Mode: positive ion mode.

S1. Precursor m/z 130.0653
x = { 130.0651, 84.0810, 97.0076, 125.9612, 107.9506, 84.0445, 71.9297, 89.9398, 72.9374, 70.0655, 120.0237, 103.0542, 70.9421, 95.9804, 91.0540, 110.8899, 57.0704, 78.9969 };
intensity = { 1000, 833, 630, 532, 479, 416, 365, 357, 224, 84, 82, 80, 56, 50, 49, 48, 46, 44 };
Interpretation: Best ion formula, uncertain: C9H8N+. May be an in-source fragment. Some main peaks are unassigned, so the spectrum may be mixed. RT 2.2 min.

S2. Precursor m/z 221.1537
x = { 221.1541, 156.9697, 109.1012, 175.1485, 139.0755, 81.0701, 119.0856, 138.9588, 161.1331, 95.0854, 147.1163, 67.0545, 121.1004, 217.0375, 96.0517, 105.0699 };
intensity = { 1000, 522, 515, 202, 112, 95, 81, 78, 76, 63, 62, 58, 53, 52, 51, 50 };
ann = ["C14H21O2+ (precursor)", "", "C8H13+ (loss of C6H8O2)", "C13H19+ (loss of CH2O2)", "C8H11O2+ (loss of C6H10)", "C6H9+ (loss of C8H12O2)", "C9H11+ (loss of C5H10O2)", "", "C12H17+ (loss of C2H4O2)", "C7H11+ (loss of C7H10O2)", "C11H15+ (loss of C3H6O2)", "C5H7+ (loss of C9H14O2)", "C9H13+ (loss of C5H8O2)", "", "", "C8H9+ (loss of C6H12O2)"]
Interpretation: Composition C14H21O2+; not identified further. RT 5.9 min.

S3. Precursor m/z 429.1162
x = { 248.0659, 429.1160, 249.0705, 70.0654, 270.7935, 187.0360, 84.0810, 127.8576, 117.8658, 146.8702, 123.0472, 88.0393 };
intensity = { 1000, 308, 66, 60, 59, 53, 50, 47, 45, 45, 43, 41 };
ann = ["C11H13NaO5+•", "C20H22NaO9+ (precursor)", "", "", "", "C9H8NaO3+", "", "", "", "", "", ""]
Interpretation: Best ion formula, uncertain: C20H22NaO9+. This scan alone may not settle the call. RT 3.2 min.

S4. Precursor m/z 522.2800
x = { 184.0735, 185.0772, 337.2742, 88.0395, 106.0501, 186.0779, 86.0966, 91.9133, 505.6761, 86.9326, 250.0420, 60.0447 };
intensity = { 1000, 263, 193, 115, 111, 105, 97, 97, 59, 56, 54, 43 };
ann = ["", "", "C21H37O3+ (loss of CH9NNaO6P)", "C3H6NO2+", "C3H8NO3+", "", "C5H12N+", "", "", "", "", "C2H6NO+"]
Interpretation: Best ion formula, uncertain: C22H46NNaO9P+. This ion alone may not settle the call. RT 5.9 min.

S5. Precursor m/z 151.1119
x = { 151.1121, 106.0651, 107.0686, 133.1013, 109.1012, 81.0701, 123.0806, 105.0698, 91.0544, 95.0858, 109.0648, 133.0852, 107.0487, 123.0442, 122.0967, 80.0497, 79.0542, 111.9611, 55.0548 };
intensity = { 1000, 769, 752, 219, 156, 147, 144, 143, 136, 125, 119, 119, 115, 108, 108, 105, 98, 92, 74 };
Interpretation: C10H15O+; most likely C10H14O as [M+H]+. No structure assigned. RT 3.2 min.

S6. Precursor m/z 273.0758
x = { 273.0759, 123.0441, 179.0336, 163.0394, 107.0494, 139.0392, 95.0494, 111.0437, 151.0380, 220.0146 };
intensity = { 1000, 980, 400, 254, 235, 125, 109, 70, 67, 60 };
ann = ["C15H13O5+ (precursor)", "C7H7O2+ (loss of C8H6O3)", "C9H7O4+ (loss of C6H6O)", "C9H7O3+ (loss of C6H6O2)", "C7H7O+ (loss of C8H6O4)", "C7H7O3+ (loss of C8H6O2)", "C6H7O+ (loss of C9H6O4)", "C6H7O2+ (loss of C9H6O3)", "", ""]
Interpretation: Tentatively BIDD:ER0071, O=C1c2c(O)cc(O)cc2OCC1c1ccc(O)cc1 or a related isomer (C15H12O5, [M+H]+). Class: Isoflavonoids. RT 3.3 min.
Ranked candidates for C15H12O5 [M+H]+: BIDD:ER0071, O=C1c2c(O)cc(O)cc2OCC1c1ccc(O)cc1: 0.30; 6-Hydroxydihydrodaidzein, O=C1c2cc(O)c(O)cc2OCC1c1ccc(O)cc1: 0.18; 8-Hydroxydihydrodaidzein, O=C1c2ccc(O)c(O)c2OCC1c1ccc(O)cc1: 0.05; 7,8-dihydroxy-3-(4-hydroxyphenyl)-3,4-dihydrochromen-2-one, O=C1Oc2c(ccc(O)c2O)CC1c1ccc(O)cc1: 0.04; not listed: 0.43

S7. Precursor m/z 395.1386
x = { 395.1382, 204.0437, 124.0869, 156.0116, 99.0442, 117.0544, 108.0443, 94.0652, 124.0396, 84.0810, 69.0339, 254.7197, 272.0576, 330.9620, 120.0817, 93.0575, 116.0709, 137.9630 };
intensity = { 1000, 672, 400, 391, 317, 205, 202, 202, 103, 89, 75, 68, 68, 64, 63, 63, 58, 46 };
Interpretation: Candidate ion formulas, none certain: C17H23N4O5S+, score 0.47. By mass alone: 124.0869 C6H10N3+, 124.0396 C6H6NO2+, 117.0544 C5H9O3+, 116.0709 C5H10NO2+, 99.0442 C5H7O2+, 94.0652 C6H8N+, 84.0810 C5H10N+, 69.0339 C4H5O+. RT 2.4 min.

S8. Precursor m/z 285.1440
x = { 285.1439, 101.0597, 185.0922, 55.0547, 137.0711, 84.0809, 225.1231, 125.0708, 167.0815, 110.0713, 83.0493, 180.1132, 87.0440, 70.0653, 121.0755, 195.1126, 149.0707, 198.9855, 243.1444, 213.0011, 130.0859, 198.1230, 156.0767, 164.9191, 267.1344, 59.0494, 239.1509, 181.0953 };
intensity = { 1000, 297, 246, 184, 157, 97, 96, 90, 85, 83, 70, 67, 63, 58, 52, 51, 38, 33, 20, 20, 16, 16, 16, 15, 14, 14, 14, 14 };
ann = ["C13H21N2O5+ (precursor)", "C5H9O2+ (loss of C8H12N2O3)", "C8H13N2O3+ (loss of C5H8O2)", "C4H7+", "C7H9N2O+ (loss of C6H12O4)", "C5H10N+", "C11H17N2O3+ (loss of C2H4O2)", "C6H9N2O+ (loss of C7H12O4)", "C8H11N2O2+ (loss of C5H10O3)", "", "C5H7O+", "", "C4H7O2+ (loss of C9H14N2O3)", "C4H8N+", "C7H9N2+ (loss of C6H12O5)", "C10H15N2O2+ (loss of C3H6O3)", "C8H9N2O+ (loss of C5H12O4)", "", "", "", "C6H12NO2+ (loss of C7H9NO3)", "", "", "", "C13H19N2O4+ (loss of H2O)", "C3H7O+", "", ""]
Interpretation: Best ion formula, uncertain: C13H21N2O5+. RT 0.3 min.

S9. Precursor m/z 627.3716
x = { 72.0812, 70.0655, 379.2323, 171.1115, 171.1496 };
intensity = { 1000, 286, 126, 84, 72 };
ann = ["C4H10N+", "C4H8N+", "", "", "C9H19N2O+"]
Interpretation: C29H51N6O9+; most likely C29H50N6O9 as [M+H]+. No structure assigned. This scan alone may not settle the call. RT 3.1 min.

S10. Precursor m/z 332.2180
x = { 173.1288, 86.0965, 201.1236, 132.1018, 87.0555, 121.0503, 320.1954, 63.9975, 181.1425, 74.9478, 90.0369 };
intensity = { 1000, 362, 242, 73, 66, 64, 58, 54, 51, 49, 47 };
ann = ["C8H17N2O2+ (loss of C7H13NO3)", "C5H12N+", "C9H17N2O3+ (loss of C6H13NO2)", "C6H14NO2+", "C3H7N2O+", "C4H9O4+", "", "", "", "", ""]
Interpretation: Tentatively Ser-Ile-Leu, CCC(C)C(NC(=O)C(N)CO)C(=O)NC(CC(C)C)C(=O)O or a related isomer (C15H29N3O5, [M+H]+). RT 2.8 min.
Ranked candidates for C15H29N3O5 [M+H]+: Ser-Ile-Ile, CCC(C)C(NC(=O)C(NC(=O)C(N)CO)C(C)CC)C(=O)O: 0.16; Ser-Ile-Leu, CCC(C)C(NC(=O)C(N)CO)C(=O)NC(CC(C)C)C(=O)O: 0.10; Ser-Leu-Leu, CC(C)CC(NC(=O)C(CC(C)C)NC(=O)C(N)CO)C(=O)O: 0.04; Ser-Leu-Ile, CCC(C)C(NC(=O)C(CC(C)C)NC(=O)C(N)CO)C(=O)O: 0.04; not listed: 0.66

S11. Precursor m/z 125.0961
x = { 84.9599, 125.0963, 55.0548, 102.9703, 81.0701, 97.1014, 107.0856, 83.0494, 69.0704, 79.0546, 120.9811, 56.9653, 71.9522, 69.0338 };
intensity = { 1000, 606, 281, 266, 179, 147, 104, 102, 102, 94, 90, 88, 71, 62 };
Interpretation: C8H13O+; most likely C8H12O as [M+H]+. No structure assigned. RT 3.2 min.

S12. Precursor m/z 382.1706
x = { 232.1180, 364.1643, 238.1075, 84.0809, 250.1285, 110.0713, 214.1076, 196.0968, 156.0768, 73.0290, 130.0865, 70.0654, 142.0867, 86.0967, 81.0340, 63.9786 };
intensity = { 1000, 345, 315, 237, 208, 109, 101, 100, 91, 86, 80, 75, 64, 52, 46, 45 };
ann = ["C10H18NO5+ (loss of C5H10O5)", "", "C12H16NO4+ (loss of C3H12O6)", "C5H10N+", "C10H20NO6+ (loss of C5H8O4)", "", "C10H16NO4+ (loss of C5H12O6)", "C10H14NO3+ (loss of C5H14O7)", "", "C3H5O2+", "C6H12NO2+", "C4H8N+", "C7H12NO2+", "C5H12N+", "C5H5O+", ""]
Interpretation: C15H28NO10+; most likely C15H27NO10 as [M+H]+. No structure assigned. RT 0.4 min.

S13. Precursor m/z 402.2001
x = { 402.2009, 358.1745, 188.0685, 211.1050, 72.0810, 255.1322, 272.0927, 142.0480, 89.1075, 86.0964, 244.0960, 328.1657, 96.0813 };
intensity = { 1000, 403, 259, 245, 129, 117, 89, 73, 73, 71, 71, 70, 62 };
ann = ["C19H29N3NaO5+ (precursor)", "", "C9H11NNaO2+", "C8H16N2NaO3+ (loss of C11H13NO2)", "C4H10N+", "C10H20N2NaO4+ (loss of C9H9NO)", "", "C4H9NNaO3+", "C4H13N2+", "C5H12N+", "C14H14NO3+ (loss of C5H15N2NaO2)", "C18H22N3O3+ (loss of CH7NaO2)", "C6H10N+"]
Interpretation: C19H29N3NaO5+; most likely C19H29N3O5 as [M+Na]+. No structure assigned. RT 3.0 min.
Ranked candidates for C19H29N3O5 [M+Na]+: Thr-Ile-Phe, CCC(C)C(NC(=O)C(N)C(C)O)C(=O)NC(Cc1ccccc1)C(=O)O: 0.11; not listed: 0.89

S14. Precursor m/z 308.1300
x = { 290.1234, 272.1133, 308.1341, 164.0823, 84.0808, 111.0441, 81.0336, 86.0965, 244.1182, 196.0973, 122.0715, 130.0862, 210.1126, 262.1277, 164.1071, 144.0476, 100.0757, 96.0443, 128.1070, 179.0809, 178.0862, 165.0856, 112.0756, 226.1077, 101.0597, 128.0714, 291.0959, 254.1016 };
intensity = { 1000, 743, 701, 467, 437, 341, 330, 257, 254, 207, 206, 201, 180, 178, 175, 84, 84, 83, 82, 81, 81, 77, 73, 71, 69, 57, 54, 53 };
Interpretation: By mass alone: 164.1071 C10H14NO+, 128.0714 C6H10NO2+, 111.0441 C6H7O2+, 100.0757 C5H10NO+, 86.0965 C5H12N+, 84.0808 C5H10N+, 81.0336 C5H5O+. RT 0.4 min.

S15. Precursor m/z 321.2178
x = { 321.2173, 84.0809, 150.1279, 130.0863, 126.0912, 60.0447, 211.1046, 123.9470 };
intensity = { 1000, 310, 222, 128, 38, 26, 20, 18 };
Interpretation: Candidate ion formulas, none certain: C18H29N2O3+, score 0.65. The first would be C18H28N2O3 as [M+H]+. Assuming C18H29N2O3+: main product ions: 150.1279 C10H16N+, 130.0863 C6H12NO2+, 126.0912 C7H12NO+, 84.0809 C5H10N+, 60.0447 C2H6NO+. RT 2.7 min.

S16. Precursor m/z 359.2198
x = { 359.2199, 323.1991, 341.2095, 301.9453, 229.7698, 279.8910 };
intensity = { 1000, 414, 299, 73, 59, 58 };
ann = ["C20H32NaO4+ (precursor)", "", "C20H30NaO3+ (loss of H2O)", "", "", ""]
Interpretation: Best ion formula, uncertain: C20H32NaO4+. RT 5.1 min.

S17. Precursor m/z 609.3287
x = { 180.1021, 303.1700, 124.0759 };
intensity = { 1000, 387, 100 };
ann = ["C10H14NO2+", "C17H23N2O3+", "C7H10NO+"]
Interpretation: Best ion formula, uncertain: C33H45N4O7+. Class: Tetrapyrroles and derivatives. RT 4.2 min.

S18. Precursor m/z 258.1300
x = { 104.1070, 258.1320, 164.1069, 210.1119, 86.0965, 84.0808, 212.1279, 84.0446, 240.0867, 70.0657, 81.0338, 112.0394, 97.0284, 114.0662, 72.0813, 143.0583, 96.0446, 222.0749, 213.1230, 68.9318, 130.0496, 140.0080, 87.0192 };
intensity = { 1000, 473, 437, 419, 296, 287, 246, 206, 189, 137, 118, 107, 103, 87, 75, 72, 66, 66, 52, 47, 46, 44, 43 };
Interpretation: By mass alone: 104.1070 C5H14NO+, 86.0965 C5H12N+, 84.0808 C5H10N+, 72.0813 C4H10N+, 70.0657 C4H8N+. RT 0.4 min.

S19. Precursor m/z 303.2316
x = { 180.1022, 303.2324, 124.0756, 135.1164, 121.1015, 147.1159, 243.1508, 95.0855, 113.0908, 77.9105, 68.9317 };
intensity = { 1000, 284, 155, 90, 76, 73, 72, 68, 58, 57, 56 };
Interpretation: Best ion formula, uncertain: C20H31O2+. This spectrum alone may not be enough to confirm it. Some main peaks are unassigned, so the spectrum may be mixed. RT 4.7 min.

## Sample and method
Organism: Mus musculus
Instrument: Q Exactive
Latitude and longitude as deposited: 40.10 N, 107.25 W
Strain: C57BL/6N
Material: feces
Treatment: vehicle (borate-buffered saline)
Social defeat: SD
Time: day 48
Method: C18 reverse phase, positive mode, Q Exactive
Setting: normal light:dark cycle
Dataset: ONR Primary - Stool
Keywords: GNPS, stool, sleep, metabolomics
Accession: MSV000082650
